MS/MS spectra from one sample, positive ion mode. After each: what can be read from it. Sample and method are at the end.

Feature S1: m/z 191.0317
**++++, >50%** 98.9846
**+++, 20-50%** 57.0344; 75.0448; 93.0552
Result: Reads as inorganic or metal-containing ion. This scan alone may not settle the call. Estimated probability 0.77. tR 0.4 min.

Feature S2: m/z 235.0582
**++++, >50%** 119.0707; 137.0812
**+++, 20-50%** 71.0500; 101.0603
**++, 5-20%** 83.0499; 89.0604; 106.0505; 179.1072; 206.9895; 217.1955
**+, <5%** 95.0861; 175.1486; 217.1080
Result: Losses from the precursor: H3PO4 to 137.0812. By mass alone: 106.0505 C3H8NO3+, 101.0603 C5H9O2+, 89.0604 C4H9O2+, 83.0499 C5H7O+, 71.0500 C4H7O+. Formula candidates: C7H16KO6+ (score 0.10, explains 61%). tR 0.4 min.

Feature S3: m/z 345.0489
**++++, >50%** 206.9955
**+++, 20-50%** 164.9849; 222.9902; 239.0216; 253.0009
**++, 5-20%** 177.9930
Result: Losses from the precursor: C6H12O6 to 164.9849. Formula candidates: C12H14N2O8P+ (score 0.50, explains 98%); C13H14ClN2O7+ (score 0.09, explains 93%). tR 0.3 min.

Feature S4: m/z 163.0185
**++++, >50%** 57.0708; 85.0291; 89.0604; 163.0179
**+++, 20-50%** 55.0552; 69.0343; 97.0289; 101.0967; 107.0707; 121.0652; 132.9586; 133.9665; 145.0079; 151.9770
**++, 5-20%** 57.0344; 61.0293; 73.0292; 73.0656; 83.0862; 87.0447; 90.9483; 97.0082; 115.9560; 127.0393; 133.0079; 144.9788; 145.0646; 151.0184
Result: Losses from the precursor: H2O to 145.0079, CH2O to 133.0079. By mass alone: 87.0447 C4H7O2+, 85.0291 C4H5O2+, 73.0292 C3H5O2+, 69.0343 C4H5O+, 61.0293 C2H5O2+, 57.0344 C3H5O+, 55.0552 C4H7+. tR 0.3 min.

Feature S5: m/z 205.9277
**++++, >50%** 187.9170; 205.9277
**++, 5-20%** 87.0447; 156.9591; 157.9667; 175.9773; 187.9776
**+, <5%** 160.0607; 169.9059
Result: Reads as inorganic or metal-containing ion. Estimated probability 0.80. tR 0.4 min.

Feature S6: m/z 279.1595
**++++, >50%** 149.0235 [C8H5O3+]; 186.9474
**++, 5-20%** 57.0708 [C4H9+]; 81.0342 [C5H5O+]; 180.0658; 226.0713; 234.0193; 241.0222; 243.0171; 244.0819; 262.0926
**+, <5%** 97.0290 [C5H5O2+]; 208.0608; 210.9910; 216.0870
Result: Likely formula C16H22O4 ([M+H]+, ion C16H23O4+). This scan alone may not settle the call. Estimated probability 0.78. tR 0.3 min.
Possible structures for C16H22O4 [M+H]+ (probability): Octyl hydrogen phthalate, CCCCCCCCOC(=O)c1ccccc1C(=O)O: 0.06; Diisobutyl phthalate, CC(C)COC(=O)c1ccccc1C(=O)OCC(C)C: 0.06; Dibutyl phthalate, CCCCOC(=O)c1ccccc1C(=O)OCCCC: 0.05; 2-Methyl butyl propyl phthalate, CCCOC(=O)c1ccccc1C(=O)OCC(C)CC: 0.04; something else: 0.79

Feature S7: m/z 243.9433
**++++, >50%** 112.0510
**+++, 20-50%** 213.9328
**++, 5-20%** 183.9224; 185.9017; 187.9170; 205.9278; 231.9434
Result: Reads as inorganic or metal-containing ion. Estimated probability 0.80. tR 0.4 min.

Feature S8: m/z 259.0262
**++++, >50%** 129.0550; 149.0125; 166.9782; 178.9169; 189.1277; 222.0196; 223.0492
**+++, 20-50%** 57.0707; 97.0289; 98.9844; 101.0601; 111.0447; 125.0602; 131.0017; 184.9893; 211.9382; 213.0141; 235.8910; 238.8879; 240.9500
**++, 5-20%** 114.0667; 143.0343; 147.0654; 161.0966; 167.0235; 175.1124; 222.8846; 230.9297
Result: Losses from the precursor: HCl to 223.0492. By mass alone: 111.0447 C6H7O2+, 57.0707 C4H9+. tR 0.3 min.

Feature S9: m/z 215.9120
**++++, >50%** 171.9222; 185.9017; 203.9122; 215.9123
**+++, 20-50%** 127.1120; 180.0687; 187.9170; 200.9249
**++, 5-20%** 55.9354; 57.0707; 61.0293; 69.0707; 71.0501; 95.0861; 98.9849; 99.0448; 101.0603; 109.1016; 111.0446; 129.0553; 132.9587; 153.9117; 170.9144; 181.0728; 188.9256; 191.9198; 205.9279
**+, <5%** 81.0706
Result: Likely iron adduct ion: FeC2H5O6Cl+. Estimated probability 0.84. tR 0.4 min.

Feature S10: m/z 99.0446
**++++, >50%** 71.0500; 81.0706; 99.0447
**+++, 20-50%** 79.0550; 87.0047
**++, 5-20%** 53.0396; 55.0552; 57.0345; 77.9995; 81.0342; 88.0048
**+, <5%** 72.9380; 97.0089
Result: Ion formula probably C5H7O2+. tR 0.3 min.

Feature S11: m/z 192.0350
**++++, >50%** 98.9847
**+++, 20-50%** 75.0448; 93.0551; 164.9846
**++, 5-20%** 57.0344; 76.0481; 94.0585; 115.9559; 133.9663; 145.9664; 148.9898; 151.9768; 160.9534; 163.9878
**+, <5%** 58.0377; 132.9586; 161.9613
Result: Reads as inorganic or metal-containing ion. Estimated probability 0.80. tR 0.4 min.

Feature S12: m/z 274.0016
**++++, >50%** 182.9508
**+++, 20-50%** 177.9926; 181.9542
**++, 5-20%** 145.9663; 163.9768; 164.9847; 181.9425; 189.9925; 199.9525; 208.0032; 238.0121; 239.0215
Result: Reads as inorganic or metal-containing ion. Estimated probability 0.80. tR 0.3 min.

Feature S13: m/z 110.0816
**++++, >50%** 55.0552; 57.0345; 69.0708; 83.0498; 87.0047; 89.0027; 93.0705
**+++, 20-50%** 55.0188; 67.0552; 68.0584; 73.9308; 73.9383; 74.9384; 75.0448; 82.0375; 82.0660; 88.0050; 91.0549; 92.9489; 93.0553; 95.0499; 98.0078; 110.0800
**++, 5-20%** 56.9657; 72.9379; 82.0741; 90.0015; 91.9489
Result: Ion formula probably C3H12NO3+. Much of the strong signal is not assigned to this ion. tR 0.4 min.

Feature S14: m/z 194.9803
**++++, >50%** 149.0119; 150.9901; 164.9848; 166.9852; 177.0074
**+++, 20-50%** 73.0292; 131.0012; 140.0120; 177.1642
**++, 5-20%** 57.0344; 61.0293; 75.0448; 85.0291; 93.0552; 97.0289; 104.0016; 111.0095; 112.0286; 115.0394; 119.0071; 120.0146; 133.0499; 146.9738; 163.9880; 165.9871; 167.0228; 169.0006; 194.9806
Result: Losses from the precursor: CO to 166.9852, CO2 to 150.9901. tR 0.3 min.

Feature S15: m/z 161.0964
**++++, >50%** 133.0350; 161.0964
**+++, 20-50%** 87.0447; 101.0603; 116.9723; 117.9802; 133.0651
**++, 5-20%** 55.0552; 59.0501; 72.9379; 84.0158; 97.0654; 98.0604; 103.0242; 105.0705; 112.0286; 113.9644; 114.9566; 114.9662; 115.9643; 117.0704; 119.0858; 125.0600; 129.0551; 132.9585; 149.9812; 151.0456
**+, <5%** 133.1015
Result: Ion formula probably C11H13O+. Much of the strong signal is not assigned to this ion. tR 0.3 min.

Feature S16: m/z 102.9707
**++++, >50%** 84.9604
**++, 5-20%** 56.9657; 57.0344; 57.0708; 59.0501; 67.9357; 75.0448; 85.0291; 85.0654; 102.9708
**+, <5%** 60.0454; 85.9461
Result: Losses from the precursor: H2O to 84.9604, CH2O2 to 56.9657. tR 0.4 min.

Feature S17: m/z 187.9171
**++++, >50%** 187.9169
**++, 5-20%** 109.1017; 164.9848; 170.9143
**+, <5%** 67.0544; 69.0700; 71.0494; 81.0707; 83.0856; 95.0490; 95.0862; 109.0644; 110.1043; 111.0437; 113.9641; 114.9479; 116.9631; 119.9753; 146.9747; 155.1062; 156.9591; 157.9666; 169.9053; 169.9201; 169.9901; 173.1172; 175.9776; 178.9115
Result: Not annotated. tR 0.4 min.

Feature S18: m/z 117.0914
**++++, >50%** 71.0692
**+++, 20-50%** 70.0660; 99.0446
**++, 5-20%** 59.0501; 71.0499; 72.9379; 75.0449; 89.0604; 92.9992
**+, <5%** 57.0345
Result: Losses from the precursor: C2H4 to 89.0604, C2H6O to 71.0499. By mass alone: 89.0604 C4H9O2+, 75.0449 C3H7O2+, 71.0499 C4H7O+, 70.0660 C4H8N+, 59.0501 C3H7O+. Possible markers: 70.0660 (proline immonium). tR 0.3 min.

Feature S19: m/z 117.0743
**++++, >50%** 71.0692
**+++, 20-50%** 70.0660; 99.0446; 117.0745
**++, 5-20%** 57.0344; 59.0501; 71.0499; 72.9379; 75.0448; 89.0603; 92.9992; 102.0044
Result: The ion is C5H10NO2+. What was isolated is the M+1 isotope of that ion. tR 0.3 min.

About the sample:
Species: Mus musculus
MS platform: Q-Exactive
Study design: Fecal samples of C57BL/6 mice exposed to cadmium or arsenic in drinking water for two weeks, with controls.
Run details: material: feces; method: nanoLC Q-Exactive positive DDA; time: 2 weeks exposure; strain: C57BL/6; medium: drinking water
Title: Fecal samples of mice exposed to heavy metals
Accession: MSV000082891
